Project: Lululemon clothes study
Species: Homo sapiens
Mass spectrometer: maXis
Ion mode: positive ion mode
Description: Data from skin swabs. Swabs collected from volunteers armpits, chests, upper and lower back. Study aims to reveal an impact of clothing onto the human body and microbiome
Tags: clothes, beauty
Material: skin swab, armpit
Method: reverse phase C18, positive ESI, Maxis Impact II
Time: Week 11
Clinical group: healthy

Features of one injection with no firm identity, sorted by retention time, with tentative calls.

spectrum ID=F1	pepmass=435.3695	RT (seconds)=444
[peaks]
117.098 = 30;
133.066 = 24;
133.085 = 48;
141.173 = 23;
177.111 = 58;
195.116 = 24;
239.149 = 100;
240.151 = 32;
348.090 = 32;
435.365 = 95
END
Ion formula probably C24H51O6+.

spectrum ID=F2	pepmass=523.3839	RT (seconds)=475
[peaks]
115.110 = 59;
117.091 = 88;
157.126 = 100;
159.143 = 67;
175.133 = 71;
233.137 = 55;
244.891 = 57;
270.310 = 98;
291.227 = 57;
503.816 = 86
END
Ion formula probably C27H55O9+. This scan alone may not settle the call. Some main peaks are unassigned, so the spectrum may be mixed.

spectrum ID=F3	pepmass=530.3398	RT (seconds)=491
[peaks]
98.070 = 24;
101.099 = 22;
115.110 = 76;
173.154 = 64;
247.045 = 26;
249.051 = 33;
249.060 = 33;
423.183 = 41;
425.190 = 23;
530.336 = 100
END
No confident match or formula.

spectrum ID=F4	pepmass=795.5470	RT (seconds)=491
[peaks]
115.110 = 64 C7H15O+;
117.090 = 64 C6H13O2+;
173.154 = 100 C10H21O2+;
174.157 = 26;
175.134 = 77 C9H19O3+;
231.194 = 35 C13H27O3+;
233.176 = 62 C12H25O4+;
349.253 = 37;
351.263 = 24;
793.563 = 28
END
[M+Na]+ of C39H80O14; best candidate, uncertain: CC(O)COC(C)COC(C)COC(C)COC(C)COC(C)COC(C)COC(C)COC(C)COC(C)COC(C)COC(C)COC(C)CO.
Chance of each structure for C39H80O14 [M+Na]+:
  CC(O)COC(C)COC(C)COC(C)COC(C)COC(C)COC(C)COC(C)COC(C)COC(C)COC(C)COC(C)COC(C)CO 0.55
  other 0.45

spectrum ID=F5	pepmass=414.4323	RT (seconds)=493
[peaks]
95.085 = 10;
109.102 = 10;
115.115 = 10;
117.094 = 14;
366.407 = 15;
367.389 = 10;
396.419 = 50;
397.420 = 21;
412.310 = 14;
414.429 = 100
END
Ion formula probably C26H56NO2+. This scan alone may not settle the call.

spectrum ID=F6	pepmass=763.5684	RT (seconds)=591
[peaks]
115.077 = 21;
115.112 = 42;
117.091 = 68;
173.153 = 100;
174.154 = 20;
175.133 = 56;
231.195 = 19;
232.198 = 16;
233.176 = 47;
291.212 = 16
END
Not annotated.
